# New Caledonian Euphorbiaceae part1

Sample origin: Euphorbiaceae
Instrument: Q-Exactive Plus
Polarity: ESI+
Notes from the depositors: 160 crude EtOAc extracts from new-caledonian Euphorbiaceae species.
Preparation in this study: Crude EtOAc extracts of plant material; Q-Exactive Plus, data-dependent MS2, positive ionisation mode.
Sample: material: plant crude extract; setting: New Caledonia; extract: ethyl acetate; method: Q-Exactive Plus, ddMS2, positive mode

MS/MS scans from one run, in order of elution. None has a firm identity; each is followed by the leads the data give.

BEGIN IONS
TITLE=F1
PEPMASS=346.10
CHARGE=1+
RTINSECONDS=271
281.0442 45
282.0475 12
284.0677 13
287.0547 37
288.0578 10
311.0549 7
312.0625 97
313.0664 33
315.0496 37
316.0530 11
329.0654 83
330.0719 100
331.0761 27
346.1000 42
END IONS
Composition C18H17O7+; not identified further. The selected precursor is its M+1 isotope peak.

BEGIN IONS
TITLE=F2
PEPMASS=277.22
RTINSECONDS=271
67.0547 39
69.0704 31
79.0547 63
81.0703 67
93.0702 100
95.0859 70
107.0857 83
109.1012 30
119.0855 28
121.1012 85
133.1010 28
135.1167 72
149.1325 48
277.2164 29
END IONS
By mass alone: 69.0704 C5H9+, 67.0547 C5H7+.

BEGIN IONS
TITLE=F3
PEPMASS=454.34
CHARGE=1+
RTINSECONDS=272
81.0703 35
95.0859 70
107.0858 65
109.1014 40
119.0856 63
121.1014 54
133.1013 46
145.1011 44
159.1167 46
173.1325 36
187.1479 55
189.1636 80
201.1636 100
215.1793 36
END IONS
Composition C30H45O3+; not identified further. The selected precursor is its M+1 isotope peak.

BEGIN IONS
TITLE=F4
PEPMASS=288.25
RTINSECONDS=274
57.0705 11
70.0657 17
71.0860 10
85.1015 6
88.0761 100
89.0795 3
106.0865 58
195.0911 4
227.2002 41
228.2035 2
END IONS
By mass alone: 88.0761 C4H10NO+, 85.1015 C6H13+, 71.0860 C5H11+, 70.0657 C4H8N+. Often a marker: 70.0657 (proline immonium); isomers are possible.

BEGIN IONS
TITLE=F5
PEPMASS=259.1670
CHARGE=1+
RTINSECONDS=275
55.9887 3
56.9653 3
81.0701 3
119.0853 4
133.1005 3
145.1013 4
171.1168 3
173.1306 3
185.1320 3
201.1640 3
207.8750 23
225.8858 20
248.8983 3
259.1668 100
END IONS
By mass alone: 119.0853 C9H11+, 81.0701 C6H9+.

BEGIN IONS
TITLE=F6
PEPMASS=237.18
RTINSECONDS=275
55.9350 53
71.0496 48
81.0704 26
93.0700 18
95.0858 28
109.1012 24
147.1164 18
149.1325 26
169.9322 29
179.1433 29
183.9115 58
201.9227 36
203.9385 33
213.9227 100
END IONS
Unassigned.

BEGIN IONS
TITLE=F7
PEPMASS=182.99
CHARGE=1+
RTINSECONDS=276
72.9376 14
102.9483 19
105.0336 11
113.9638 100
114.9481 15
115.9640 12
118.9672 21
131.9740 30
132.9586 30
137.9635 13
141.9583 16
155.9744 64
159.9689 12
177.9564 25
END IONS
Likely inorganic or metal-containing ion.

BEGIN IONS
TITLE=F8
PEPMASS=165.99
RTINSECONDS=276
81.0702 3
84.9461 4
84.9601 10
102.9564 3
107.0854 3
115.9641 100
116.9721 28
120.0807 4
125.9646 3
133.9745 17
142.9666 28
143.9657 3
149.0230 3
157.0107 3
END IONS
Likely inorganic or metal-containing ion.

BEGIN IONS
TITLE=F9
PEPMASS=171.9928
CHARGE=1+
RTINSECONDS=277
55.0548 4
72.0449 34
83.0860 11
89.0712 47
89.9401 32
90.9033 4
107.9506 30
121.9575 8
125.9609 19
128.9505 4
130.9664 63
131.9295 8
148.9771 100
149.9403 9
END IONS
Likely inorganic or metal-containing ion.

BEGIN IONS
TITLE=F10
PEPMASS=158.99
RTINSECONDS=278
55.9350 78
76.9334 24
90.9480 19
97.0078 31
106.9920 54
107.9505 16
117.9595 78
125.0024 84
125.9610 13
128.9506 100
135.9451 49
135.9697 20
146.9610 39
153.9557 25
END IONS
Likely inorganic or metal-containing ion.

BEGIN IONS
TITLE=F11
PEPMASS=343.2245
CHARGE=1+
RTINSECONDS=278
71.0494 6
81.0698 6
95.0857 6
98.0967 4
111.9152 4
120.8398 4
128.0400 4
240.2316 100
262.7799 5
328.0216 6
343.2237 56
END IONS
By mass alone: 95.0857 C7H11+, 81.0698 C6H9+, 71.0494 C4H7O+.

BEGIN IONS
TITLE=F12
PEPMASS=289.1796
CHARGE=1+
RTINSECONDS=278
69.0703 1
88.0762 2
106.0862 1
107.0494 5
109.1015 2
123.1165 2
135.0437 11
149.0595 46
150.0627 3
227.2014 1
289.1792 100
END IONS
By mass alone: 107.0494 C7H7O+.

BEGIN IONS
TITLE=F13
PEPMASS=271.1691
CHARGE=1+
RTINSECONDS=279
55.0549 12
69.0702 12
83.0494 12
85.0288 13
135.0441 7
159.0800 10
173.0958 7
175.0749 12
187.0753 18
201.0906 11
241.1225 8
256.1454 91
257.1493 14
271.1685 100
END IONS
By mass alone: 173.0958 C12H13O+, 85.0288 C4H5O2+, 83.0494 C5H7O+, 69.0702 C5H9+.

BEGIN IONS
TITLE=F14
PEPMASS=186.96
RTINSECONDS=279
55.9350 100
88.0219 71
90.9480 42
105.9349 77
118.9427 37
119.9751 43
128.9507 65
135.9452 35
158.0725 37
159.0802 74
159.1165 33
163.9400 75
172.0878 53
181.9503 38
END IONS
Likely inorganic or metal-containing ion.

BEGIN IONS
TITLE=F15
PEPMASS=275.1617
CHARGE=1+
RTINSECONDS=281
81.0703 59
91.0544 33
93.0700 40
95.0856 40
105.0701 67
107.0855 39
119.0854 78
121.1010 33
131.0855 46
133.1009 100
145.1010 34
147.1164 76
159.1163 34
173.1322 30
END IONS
By mass alone: 133.1009 C10H13+, 121.1010 C9H13+, 119.0854 C9H11+, 107.0855 C8H11+, 105.0701 C8H9+, 95.0856 C7H11+, 93.0700 C7H9+, 91.0544 C7H7+, 81.0703 C6H9+. Often a marker: 91.0544 (benzyl or tropylium); isomers are possible.

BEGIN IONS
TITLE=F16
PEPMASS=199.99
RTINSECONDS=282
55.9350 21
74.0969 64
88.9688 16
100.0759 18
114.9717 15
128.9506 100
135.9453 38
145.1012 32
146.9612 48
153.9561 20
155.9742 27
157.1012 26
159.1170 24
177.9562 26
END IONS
Reads as iron adduct ion (FeC4H13O3Cl+).

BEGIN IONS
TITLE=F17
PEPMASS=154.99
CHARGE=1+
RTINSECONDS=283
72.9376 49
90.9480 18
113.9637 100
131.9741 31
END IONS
Likely inorganic or metal-containing ion.

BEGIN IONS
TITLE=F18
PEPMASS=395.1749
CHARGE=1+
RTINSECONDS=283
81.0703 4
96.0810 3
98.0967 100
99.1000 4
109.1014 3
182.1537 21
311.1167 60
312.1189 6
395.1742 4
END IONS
By mass alone: 98.0967 C6H12N+.

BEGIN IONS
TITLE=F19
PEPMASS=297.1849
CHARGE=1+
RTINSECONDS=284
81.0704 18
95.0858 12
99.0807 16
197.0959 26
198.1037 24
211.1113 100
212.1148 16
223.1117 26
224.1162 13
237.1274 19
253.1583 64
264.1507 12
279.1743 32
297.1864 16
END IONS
By mass alone: 99.0807 C6H11O+, 95.0858 C7H11+, 81.0704 C6H9+.

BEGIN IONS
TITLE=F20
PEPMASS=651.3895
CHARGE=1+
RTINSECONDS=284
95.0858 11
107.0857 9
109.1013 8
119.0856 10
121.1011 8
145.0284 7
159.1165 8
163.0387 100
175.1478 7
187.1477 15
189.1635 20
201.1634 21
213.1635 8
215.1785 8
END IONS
By mass alone: 121.1011 C9H13+, 119.0856 C9H11+, 109.1013 C8H13+, 107.0857 C8H11+, 95.0858 C7H11+.

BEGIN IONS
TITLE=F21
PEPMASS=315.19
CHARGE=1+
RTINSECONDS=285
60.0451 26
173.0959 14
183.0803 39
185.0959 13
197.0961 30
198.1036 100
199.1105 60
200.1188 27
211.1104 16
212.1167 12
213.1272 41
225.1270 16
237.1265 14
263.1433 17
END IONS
No annotation.

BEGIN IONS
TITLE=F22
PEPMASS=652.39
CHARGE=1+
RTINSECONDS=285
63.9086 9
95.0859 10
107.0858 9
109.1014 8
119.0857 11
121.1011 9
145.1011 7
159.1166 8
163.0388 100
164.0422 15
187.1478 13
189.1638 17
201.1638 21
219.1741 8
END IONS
Tentative composition C39H55O8+. The selected precursor is its M+1 isotope peak.

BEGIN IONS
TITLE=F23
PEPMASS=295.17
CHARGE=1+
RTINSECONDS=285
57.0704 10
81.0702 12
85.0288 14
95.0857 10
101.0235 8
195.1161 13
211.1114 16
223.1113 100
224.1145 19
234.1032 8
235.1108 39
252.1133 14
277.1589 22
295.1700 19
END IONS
By mass alone: 95.0857 C7H11+, 85.0288 C4H5O2+, 81.0702 C6H9+, 57.0704 C4H9+.

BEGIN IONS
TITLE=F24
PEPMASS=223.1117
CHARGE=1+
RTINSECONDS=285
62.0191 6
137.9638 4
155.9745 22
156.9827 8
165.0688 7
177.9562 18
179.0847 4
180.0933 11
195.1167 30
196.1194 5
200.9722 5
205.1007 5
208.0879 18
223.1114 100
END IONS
No confident match or formula.

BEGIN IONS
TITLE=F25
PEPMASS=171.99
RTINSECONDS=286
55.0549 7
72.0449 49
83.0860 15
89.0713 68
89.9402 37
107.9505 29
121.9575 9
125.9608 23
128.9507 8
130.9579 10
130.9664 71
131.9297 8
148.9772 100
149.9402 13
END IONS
Likely inorganic or metal-containing ion.

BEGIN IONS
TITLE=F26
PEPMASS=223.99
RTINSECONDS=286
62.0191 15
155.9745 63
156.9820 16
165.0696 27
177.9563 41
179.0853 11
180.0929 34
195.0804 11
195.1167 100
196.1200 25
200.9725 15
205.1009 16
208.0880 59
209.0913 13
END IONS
Likely inorganic or metal-containing ion. This scan alone may not settle the call.

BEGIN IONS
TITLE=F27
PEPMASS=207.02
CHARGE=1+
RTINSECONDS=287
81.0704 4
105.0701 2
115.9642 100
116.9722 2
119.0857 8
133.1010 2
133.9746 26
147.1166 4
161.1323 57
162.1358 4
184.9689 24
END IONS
Likely inorganic or metal-containing ion.

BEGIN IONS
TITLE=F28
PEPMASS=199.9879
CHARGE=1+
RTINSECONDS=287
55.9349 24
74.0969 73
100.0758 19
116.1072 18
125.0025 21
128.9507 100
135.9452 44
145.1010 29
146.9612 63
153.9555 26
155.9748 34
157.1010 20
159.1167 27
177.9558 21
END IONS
Reads as iron adduct ion (FeC5H8N2O3+).

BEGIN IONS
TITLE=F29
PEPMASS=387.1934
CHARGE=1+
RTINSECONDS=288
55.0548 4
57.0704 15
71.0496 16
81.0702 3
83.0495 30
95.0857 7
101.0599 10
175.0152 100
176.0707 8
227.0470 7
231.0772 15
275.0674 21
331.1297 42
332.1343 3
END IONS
By mass alone: 101.0599 C5H9O2+, 95.0857 C7H11+, 83.0495 C5H7O+, 71.0496 C4H7O+, 57.0704 C4H9+.
